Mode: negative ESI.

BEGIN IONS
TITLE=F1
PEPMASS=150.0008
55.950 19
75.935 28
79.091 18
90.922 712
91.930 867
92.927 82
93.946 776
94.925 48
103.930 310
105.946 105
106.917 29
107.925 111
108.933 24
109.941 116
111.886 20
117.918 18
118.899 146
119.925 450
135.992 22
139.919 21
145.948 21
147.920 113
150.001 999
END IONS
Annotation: Reads as inorganic or metal-containing ion. The spectrum may be mixed. Eluted at 24.0 min. Energy setting: 21.5.

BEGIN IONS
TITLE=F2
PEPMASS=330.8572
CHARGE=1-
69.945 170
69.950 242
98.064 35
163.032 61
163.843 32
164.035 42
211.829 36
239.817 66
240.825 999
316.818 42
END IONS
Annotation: Reads as inorganic or metal-containing ion. Eluted at 24.0 min. Energy setting: 21.5.

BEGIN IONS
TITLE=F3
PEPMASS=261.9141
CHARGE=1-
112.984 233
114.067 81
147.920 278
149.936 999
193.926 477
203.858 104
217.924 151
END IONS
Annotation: Reads as inorganic or metal-containing ion. Eluted at 24.0 min. Energy setting: 21.5.

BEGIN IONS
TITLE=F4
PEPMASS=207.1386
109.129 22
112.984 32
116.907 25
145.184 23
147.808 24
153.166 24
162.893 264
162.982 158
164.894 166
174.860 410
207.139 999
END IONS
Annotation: Reads as inorganic or metal-containing ion. The spectrum may be mixed. Eluted at 24.0 min. Energy setting: 21.5.

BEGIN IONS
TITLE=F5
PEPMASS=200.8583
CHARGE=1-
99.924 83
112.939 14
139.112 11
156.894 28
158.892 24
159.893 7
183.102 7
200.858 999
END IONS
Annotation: Reads as inorganic or metal-containing ion. Eluted at 24.0 min. Energy setting: 21.5.

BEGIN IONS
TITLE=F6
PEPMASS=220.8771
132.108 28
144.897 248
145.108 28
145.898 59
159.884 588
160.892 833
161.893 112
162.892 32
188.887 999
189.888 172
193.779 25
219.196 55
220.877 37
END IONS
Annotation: Reads as inorganic or metal-containing ion. Eluted at 24.0 min. Energy setting: 21.5.

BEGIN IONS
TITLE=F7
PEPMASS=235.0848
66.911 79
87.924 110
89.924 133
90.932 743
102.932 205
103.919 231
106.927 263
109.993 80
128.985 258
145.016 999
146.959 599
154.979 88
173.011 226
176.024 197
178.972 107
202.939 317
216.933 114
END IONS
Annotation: Reads as inorganic or metal-containing ion. A better scan would help confirm this. Eluted at 24.0 min. Energy setting: 21.5.

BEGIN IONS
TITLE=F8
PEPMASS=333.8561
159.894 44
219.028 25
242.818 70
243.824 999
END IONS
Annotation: Reads as inorganic or metal-containing ion. A better scan would help confirm this. Eluted at 24.0 min. Energy setting: 21.5.

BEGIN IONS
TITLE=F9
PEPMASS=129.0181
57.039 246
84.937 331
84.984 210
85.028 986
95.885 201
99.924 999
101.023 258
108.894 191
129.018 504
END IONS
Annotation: Reads as inorganic or metal-containing ion. The spectrum may be mixed. Eluted at 24.0 min. Energy setting: 21.5.

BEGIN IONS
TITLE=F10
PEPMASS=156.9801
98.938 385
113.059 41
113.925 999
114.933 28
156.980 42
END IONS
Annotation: Reads as inorganic or metal-containing ion. Eluted at 24.0 min. Energy setting: 21.5.

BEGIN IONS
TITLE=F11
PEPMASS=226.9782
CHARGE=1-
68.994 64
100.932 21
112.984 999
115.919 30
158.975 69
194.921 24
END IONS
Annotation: Reads as inorganic or metal-containing ion. A better scan would help confirm this. Eluted at 24.0 min. Energy setting: 21.5.

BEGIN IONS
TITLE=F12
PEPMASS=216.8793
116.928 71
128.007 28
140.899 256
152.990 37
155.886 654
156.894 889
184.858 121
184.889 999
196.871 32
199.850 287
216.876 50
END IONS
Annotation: Reads as inorganic or metal-containing ion. Eluted at 24.0 min. Energy setting: 21.5.

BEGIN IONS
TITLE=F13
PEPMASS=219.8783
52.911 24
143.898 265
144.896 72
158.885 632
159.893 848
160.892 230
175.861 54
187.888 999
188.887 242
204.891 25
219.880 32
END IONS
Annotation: Reads as inorganic or metal-containing ion. Eluted at 24.0 min. Energy setting: 21.5.

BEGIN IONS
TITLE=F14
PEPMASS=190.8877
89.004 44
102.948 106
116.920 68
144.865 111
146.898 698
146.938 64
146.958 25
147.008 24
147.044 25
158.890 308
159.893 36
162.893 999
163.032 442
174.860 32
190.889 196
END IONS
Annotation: Reads as inorganic or metal-containing ion. Eluted at 24.0 min. Energy setting: 21.5.

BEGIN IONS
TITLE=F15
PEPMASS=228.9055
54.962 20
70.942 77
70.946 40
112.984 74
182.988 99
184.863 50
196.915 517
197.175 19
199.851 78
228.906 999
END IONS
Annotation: Reads as inorganic or metal-containing ion. Eluted at 24.0 min. Energy setting: 21.5.

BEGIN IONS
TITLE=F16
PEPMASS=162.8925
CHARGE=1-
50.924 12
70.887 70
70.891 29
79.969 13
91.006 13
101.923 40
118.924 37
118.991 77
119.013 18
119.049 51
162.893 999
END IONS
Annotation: Reads as inorganic or metal-containing ion. The spectrum may be mixed. Eluted at 24.0 min. Energy setting: 21.5.

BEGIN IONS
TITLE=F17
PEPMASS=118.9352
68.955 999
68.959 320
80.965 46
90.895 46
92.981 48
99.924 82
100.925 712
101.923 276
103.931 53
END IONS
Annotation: Reads as inorganic or metal-containing ion. The spectrum may be mixed. Eluted at 24.1 min. Energy setting: 21.5.

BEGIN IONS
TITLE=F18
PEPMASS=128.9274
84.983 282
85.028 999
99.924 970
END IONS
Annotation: Reads as inorganic or metal-containing ion. A better scan would help confirm this. The spectrum may be mixed. Eluted at 24.1 min. Energy setting: 21.5.

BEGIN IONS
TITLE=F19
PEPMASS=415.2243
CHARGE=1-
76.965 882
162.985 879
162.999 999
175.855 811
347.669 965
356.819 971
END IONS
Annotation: Ion formula probably C23H31N2O5-. A better scan would help confirm this. Some main peaks are unassigned, so the spectrum may be mixed. Eluted at 24.1 min. Energy setting: 21.5.

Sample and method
Organism: Solanum lycopersicum
Instrument: Thermo Q Exactive Plus Orbitrap
Preparation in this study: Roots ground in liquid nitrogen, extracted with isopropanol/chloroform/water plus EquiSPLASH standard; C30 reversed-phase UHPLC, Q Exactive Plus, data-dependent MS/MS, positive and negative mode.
Method: C30 reversed phase, negative mode
Extract: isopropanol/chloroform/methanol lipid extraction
Treatment: control (no waterlogging)
Material: roots
Strain: Moneymaker
Dataset: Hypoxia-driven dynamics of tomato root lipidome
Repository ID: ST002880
